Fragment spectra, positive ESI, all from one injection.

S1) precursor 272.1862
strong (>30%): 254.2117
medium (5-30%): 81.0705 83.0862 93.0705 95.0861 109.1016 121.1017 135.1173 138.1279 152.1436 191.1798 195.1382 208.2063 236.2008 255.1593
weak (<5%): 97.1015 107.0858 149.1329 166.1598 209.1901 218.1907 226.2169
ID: Likely formula C14H22O4 ([M+NH4]+, ion C14H26NO4+). Some main peaks are unassigned, so the spectrum may be mixed. RT 4.8 min.

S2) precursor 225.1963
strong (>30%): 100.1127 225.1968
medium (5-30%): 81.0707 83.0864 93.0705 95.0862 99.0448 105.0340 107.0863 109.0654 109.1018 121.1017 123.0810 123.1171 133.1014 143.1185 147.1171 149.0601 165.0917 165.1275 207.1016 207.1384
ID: [M+H]+ of C13H24N2O; a weak lead is Dicyclohexylurea, O=C(NC1CCCCC1)NC1CCCCC1 or something close to it. RT 4.9 min.
Annotated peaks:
  225.1968 = precursor
  165.1275 = C11H17O+ loss of C2H8N2
  147.1171 = C11H15+ loss of C2H10N2O
  143.1185 = C7H15N2O+ loss of C6H10
  133.1014 = C10H13+ loss of C3H12N2O
  123.1171 = C9H15+ loss of C4H10N2O
  123.0810 = C8H11O+ loss of C5H14N2
  121.1017 = C9H13+ loss of C4H12N2O
  109.1018 = C8H13+ loss of C5H12N2O
  109.0654 = C7H9O+ loss of C6H16N2
  107.0863 = C8H11+ loss of C5H14N2O
  105.0340 = C7H5O+ loss of C6H20N2
  100.1127 = C6H14N+ loss of C7H11NO
  95.0862 = C7H11+ loss of C6H14N2O
  93.0705 = C7H9+ loss of C6H16N2O
  83.0864 = C6H11+ loss of C7H14N2O
  81.0707 = C6H9+ loss of C7H16N2O
Candidates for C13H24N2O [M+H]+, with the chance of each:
  Dicyclohexylurea, O=C(NC1CCCCC1)NC1CCCCC1 0.46
  none of these 0.54

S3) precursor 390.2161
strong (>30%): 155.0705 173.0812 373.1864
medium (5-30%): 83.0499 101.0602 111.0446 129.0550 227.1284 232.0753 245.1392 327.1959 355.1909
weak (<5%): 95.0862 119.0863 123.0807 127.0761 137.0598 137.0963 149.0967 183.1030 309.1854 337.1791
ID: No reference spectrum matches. No confident formula. By mass alone: 129.0550 C6H9O3+, 111.0446 C6H7O2+, 101.0602 C5H9O2+, 83.0499 C5H7O+. RT 4.9 min.

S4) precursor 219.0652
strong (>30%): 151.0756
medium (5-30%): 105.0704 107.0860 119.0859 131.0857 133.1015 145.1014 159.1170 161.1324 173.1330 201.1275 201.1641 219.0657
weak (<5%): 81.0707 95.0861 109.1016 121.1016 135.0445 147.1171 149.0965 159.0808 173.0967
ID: Best ion formula, uncertain: C12H11O4+. RT 5.0 min.
Annotated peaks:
  219.0657 = precursor
  131.0857 = C10H11+ loss of C2O4
  119.0859 = C9H11+ loss of C3O4
  105.0704 = C8H9+ loss of C4H2O4

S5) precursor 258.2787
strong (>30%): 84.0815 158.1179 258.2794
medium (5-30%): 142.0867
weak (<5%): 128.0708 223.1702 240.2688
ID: Likely formula C16H35NO ([M+H]+, ion C16H36NO+). RT 5.2 min.

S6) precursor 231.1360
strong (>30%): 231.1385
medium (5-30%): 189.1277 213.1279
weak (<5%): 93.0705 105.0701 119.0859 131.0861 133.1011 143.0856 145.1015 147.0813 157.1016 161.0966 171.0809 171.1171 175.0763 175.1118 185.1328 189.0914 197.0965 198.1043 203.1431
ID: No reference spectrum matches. No confident formula. By mass alone: 157.1016 C12H13+, 133.1011 C10H13+. RT 5.3 min.

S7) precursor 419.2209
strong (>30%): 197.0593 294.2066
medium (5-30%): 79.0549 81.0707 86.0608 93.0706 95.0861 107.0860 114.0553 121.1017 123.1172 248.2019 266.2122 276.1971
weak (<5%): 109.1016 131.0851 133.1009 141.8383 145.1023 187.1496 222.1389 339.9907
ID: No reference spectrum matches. Formula candidates: C19H35N2O6S+ (score 0.12, explains 91%). By mass alone: 123.1172 C9H15+, 121.1017 C9H13+, 114.0553 C5H8NO2+, 107.0860 C8H11+, 95.0861 C7H11+, 93.0706 C7H9+, 86.0608 C4H8NO+, 81.0707 C6H9+, 79.0549 C6H7+. RT 6.0 min.

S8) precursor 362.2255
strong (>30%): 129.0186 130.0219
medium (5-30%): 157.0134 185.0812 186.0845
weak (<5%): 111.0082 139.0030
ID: [M+H]+ of C18H32O7; best candidate, uncertain: Tributyl citrate, CCCCOC(=O)CC(O)(CC(=O)OCCCC)C(=O)OCCCC. What was isolated is the M+1 isotope of that ion. RT 6.7 min.

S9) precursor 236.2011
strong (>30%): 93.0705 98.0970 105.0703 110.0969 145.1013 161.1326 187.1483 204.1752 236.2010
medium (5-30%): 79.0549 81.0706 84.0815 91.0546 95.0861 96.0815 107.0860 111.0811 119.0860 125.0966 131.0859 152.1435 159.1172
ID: Likely formula C15H25NO ([M+H]+, ion C15H26NO+). RT 7.1 min.
Annotated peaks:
  236.2010 = precursor
  204.1752 = C14H22N+ loss of CH4O
  187.1483 = C14H19+ loss of CH7NO
  161.1326 = C12H17+ loss of C3H9NO
  159.1172 = C12H15+ loss of C3H11NO
  152.1435 = C10H18N+ loss of C5H8O
  125.0966 = C8H13O+ loss of C7H13N
  119.0860 = C9H11+ loss of C6H15NO
  111.0811 = C7H11O+ loss of C8H15N
  110.0969 = C7H12N+ loss of C8H14O
  107.0860 = C8H11+ loss of C7H15NO
  105.0703 = C8H9+ loss of C7H17NO
  98.0970 = C6H12N+ loss of C9H14O
  96.0815 = C6H10N+ loss of C9H16O
  95.0861 = C7H11+ loss of C8H15NO
  93.0705 = C7H9+ loss of C8H17NO
  91.0546 = C7H7+ loss of C8H19NO
  84.0815 = C5H10N+ loss of C10H16O
  81.0706 = C6H9+ loss of C9H17NO
  79.0549 = C6H7+ loss of C9H19NO

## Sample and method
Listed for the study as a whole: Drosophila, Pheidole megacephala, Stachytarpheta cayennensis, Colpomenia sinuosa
MS platform: Q Exactive
Method: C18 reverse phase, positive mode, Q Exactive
Material: seawater dissolved organic matter
Extract: methanol (100%)
Latitude and longitude as deposited: 21.63 N, 158.05 W
Title: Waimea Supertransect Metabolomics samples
